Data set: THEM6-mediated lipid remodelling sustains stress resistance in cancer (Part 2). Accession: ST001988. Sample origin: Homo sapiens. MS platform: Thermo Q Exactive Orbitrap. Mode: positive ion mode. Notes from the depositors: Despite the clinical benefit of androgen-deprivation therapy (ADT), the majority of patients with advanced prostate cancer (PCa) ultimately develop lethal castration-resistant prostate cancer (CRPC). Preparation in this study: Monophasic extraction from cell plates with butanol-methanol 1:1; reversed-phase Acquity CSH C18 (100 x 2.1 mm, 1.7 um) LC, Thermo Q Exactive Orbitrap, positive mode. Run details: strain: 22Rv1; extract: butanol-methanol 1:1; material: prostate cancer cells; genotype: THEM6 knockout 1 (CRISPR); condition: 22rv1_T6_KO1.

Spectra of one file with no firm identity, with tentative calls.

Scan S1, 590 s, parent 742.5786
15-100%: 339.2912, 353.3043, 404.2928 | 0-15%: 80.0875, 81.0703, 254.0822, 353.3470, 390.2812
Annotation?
Ion formula probably C42H81NO7P+.
Annotated peaks: 81.0703 C6H9+; 339.2912 C24H37N+•; 353.3043 C22H41O3+; 404.2928 C21H43NO4P+

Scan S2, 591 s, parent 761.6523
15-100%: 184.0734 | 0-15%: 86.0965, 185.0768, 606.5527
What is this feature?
Ion C43H90N2O6P+, likely [M+H]+ of C43H89N2O6P; structure open. Estimated probability 0.88.
Annotated peaks: 184.0734 C5H15NO4P+

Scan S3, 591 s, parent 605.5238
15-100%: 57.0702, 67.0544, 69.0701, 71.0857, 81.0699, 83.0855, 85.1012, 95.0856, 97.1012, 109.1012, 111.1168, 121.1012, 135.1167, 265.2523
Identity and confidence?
Small ions: 135.1167 C10H15+, 121.1012 C9H13+, 111.1168 C8H15+, 109.1012 C8H13+, 97.1012 C7H13+, 95.0856 C7H11+, 85.1012 C6H13+, 83.0855 C6H11+, 81.0699 C6H9+, 71.0857 C5H11+, 69.0701 C5H9+, 67.0544 C5H7+, 57.0702 C4H9+. Tentative formulas, best first: C37H69N2O4+ (100% of fragment height).

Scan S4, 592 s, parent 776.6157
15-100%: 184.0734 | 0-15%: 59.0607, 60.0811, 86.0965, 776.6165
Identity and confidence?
Ion C43H87NO8P+, likely [M+H]+ of C43H86NO8P; structure open. Estimated probability 0.83.
Annotated peaks: 184.0734 C5H15NO4P+; 776.6165 precursor

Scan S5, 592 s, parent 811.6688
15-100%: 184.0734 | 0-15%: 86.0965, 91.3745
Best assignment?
Ion C47H92N2O6P+, likely [M+H]+ of C47H91N2O6P; structure open. Estimated probability 0.91.
Annotated peaks: 184.0734 C5H15NO4P+

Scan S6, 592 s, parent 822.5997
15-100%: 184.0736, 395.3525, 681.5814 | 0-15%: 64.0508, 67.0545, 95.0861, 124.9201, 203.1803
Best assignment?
Ion formula probably C47H85NO8P+. Class: Glycerophospholipids. Estimated probability 0.90.
Annotated peaks: 95.0861 C7H11+; 184.0736 C5H15NO4P+; 203.1803 C15H23+; 395.3525 C25H47O3+; 681.5814 C45H77O4+

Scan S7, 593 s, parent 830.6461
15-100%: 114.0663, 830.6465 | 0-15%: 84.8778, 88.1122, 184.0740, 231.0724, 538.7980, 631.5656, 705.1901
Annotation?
Ion formula probably C48H89NNaO8+. Another ion of the same compound would help confirm this.

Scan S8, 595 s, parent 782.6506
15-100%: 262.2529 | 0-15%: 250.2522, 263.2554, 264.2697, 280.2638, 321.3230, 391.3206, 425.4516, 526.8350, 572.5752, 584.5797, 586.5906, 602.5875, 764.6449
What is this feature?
Likely the lipid HexCer 40:2;O2 (C46H87NO8, [M+H]+). Estimated probability 0.70.
Annotated peaks: 250.2522 C17H32N+; 262.2529 C18H32N+; 280.2638 C18H34NO+; 602.5875 C40H76NO2+

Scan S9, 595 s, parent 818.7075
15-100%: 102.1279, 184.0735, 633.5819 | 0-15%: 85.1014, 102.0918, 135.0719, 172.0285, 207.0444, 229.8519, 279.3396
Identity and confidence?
Small ions: 102.1279 C6H16N+, 85.1014 C6H13+.

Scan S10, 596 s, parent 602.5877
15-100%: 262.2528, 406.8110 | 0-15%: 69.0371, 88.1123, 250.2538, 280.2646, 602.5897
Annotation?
Tentatively the lipid Cer 40:2;O2 (C40H77NO3, [M+H-H2O]+). Estimated probability 0.65.
Annotated peaks: 88.1123 C5H14N+; 250.2538 C17H32N+; 262.2528 C18H32N+; 280.2646 C18H34NO+; 602.5897 precursor

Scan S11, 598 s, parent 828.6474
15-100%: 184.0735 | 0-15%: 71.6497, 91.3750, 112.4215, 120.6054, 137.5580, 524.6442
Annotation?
Ion formula probably C47H91NO8P+.
Annotated peaks: 184.0735 C5H15NO4P+

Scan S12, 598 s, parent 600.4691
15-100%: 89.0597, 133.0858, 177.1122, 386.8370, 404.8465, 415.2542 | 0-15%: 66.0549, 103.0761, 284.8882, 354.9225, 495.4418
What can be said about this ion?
Likely Polidocanol, CCCCCCCCCCCCOCCOCCOCCOCCOCCOCCOCCOCCOCCO or a close isomer (C30H62O10, [M+NH4]+). Class: Organooxygen compounds. Estimated probability 0.88.
Annotated peaks: 89.0597 C4H9O2+; 103.0761 C5H11O2+; 133.0858 C6H13O3+; 177.1122 C8H17O4+; 415.2542 C18H39O10+
Candidates for C30H62O10 [M+NH4]+, with the chance of each: Polidocanol, CCCCCCCCCCCCOCCOCCOCCOCCOCCOCCOCCOCCOCCO 0.88; other 0.12

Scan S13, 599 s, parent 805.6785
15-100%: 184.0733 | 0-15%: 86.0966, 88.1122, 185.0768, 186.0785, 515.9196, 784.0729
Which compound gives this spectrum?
Ion formula probably C45H94N2O7P+. Estimated probability 0.74.
Annotated peaks: 184.0733 C5H15NO4P+

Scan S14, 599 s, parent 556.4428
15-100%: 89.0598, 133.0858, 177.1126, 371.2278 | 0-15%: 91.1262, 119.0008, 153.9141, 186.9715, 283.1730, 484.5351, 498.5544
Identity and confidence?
Likely Octaethylene glycol monododecyl ether, CCCCCCCCCCCCOCCOCCOCCOCCOCCOCCOCCOCCO or a close isomer (C28H58O9, [M+NH4]+). Class: Organooxygen compounds. Estimated probability 0.74.
Annotated peaks: 89.0598 C4H9O2+; 133.0858 C6H13O3+; 177.1126 C8H17O4+; 371.2278 C16H35O9+
Candidates for C28H58O9 [M+NH4]+, with the chance of each: Octaethylene glycol monododecyl ether, CCCCCCCCCCCCOCCOCCOCCOCCOCCOCCOCCOCCO 0.74; other 0.26

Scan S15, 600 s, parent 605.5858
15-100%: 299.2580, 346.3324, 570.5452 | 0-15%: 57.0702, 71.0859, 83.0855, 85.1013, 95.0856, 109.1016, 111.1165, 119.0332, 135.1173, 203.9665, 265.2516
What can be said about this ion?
Small ions: 135.1173 C10H15+, 111.1165 C8H15+, 109.1016 C8H13+, 95.0856 C7H11+, 85.1013 C6H13+, 83.0855 C6H11+, 71.0859 C5H11+, 57.0702 C4H9+.

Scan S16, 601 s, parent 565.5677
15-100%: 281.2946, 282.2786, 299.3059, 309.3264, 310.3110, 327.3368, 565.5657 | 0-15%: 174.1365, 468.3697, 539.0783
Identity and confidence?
Likely N-[2-(hexadecanoylamino)ethyl]octadecanamide, CCCCCCCCCCCCCCCCCC(=O)NCCNC(=O)CCCCCCCCCCCCCCC or a close isomer (C36H72N2O2, [M+H]+). Class: Fatty Acyls. Estimated probability 0.73.
Annotated peaks: 281.2946 C18H37N2+; 282.2786 C18H36NO+; 299.3059 C18H39N2O+; 309.3264 C20H41N2+; 310.3110 C20H40NO+; 327.3368 C20H43N2O+; 565.5657 precursor
Candidates for C36H72N2O2 [M+H]+, with the chance of each: N-[2-(hexadecanoylamino)ethyl]octadecanamide, CCCCCCCCCCCCCCCCCC(=O)NCCNC(=O)CCCCCCCCCCCCCCC 0.73; other 0.27

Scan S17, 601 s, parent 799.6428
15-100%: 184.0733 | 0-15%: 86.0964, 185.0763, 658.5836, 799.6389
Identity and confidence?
[M+H]+ of PC O-38:3, C46H88NO7P. What was isolated is the M+1 isotope of that ion. Estimated probability 0.93.

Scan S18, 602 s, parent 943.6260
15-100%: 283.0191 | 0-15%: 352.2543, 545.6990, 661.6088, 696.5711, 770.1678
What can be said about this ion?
Likely the lipid PI 40:1 (C49H93O13P, [M+Na]+). Estimated probability 0.74.
Annotated peaks: 283.0191 C6H13NaO9P+; 661.6088 C41H82NaO4+

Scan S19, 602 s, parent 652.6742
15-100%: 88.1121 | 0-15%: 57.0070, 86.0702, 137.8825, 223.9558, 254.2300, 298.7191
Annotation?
Small ions: 88.1121 C5H14N+. Tentative formulas, best first: C46H86N+ (52% of fragment height).

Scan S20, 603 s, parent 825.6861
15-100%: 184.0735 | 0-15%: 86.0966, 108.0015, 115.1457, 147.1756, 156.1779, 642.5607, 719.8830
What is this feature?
Ion formula probably C48H94N2O6P+. Estimated probability 0.66.
Annotated peaks: 184.0735 C5H15NO4P+

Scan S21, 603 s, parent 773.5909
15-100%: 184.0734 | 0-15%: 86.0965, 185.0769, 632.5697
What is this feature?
Composition C43H83NO8P+; not identified further. What was isolated is the M+1 isotope of that ion. Estimated probability 0.98.

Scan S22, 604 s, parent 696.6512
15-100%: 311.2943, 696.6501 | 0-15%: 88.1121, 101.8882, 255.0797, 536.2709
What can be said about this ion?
Ion formula probably C43H86NO5+. Estimated probability 0.81.
Annotated peaks: 311.2943 C20H39O2+; 696.6501 precursor

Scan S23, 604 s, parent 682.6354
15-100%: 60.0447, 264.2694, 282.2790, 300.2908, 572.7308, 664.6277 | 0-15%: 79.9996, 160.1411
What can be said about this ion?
Composition C42H84NO5+; not identified further.

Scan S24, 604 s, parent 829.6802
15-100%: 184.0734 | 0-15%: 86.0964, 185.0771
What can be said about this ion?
Ion formula probably C47H94N2O7P+. Estimated probability 0.64.
Annotated peaks: 184.0734 C5H15NO4P+

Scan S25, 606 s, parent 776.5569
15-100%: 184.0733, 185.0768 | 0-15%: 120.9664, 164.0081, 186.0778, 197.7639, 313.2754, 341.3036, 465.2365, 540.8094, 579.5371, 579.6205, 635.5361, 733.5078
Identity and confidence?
Composition C43H80NNaO7P+; not identified further. Class: Glycerophospholipids. Another ion of the same compound would help confirm this. Estimated probability 0.98.
Annotated peaks: 164.0081 C2H8NNaO4P+; 635.5361 C41H72NaO3+

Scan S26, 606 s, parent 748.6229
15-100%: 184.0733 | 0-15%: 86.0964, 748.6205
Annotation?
Likely the lipid PC O-34:0 (C42H86NO7P, [M+H]+). Estimated probability 0.84.
Annotated peaks: 184.0733 C5H15NO4P+; 748.6205 precursor

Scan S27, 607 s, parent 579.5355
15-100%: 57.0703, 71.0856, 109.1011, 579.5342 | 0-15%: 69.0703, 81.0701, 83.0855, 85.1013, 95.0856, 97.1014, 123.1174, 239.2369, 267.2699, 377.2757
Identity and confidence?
Ion C37H71O4+, likely [M+H-H2O]+ of C37H72O5; structure open. Estimated probability 0.84.
Annotated peaks: 57.0703 C4H9+; 69.0703 C5H9+; 71.0856 C5H11+; 81.0701 C6H9+; 83.0855 C6H11+; 85.1013 C6H13+; 95.0856 C7H11+; 97.1014 C7H13+; 109.1011 C8H13+; 123.1174 C9H15+; 239.2369 C16H31O+; 579.5342 precursor

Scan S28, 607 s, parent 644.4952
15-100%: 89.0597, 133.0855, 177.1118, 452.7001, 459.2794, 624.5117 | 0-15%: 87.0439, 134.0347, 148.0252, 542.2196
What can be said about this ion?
Ion C32H70NO11+, likely [M+NH4]+ of C32H66O11; structure open. Class: Organooxygen compounds. Estimated probability 0.87.
Annotated peaks: 87.0439 C4H7O2+; 89.0597 C4H9O2+; 133.0855 C6H13O3+; 177.1118 C8H17O4+; 459.2794 C20H43O11+
Candidates for C32H66O11 [M+NH4]+, with the chance of each: CCCCCCCCCCCCOCCOCCOCCOCCOCCOCCOCCOCCOCCOCCO 0.37; CC(C)CC(C)CC(CC(C)C)OCCOCCOCCOCCOCCOCCOCCOCCOCCOCCO 0.06; CCCCCCCCCCC(C)OCCOCCOCCOCCOCCOCCOCCOCCOCCOCCO (in silico) 0.04; other 0.53

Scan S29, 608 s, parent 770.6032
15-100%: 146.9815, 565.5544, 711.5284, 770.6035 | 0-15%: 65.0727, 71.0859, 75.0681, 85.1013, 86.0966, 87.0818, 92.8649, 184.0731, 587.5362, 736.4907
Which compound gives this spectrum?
Likely the lipid PC O-34:0 (C42H86NO7P, [M+Na]+). Another ion of the same compound would help confirm this. Estimated probability 0.78.
Annotated peaks: 71.0859 C5H11+; 85.1013 C6H13+; 86.0966 C5H12N+; 146.9815 C2H5NaO4P+; 565.5544 C37H73O3+; 587.5362 C37H72NaO3+; 711.5284 C39H77NaO7P+ (C3H9N lost); 770.6035 precursor
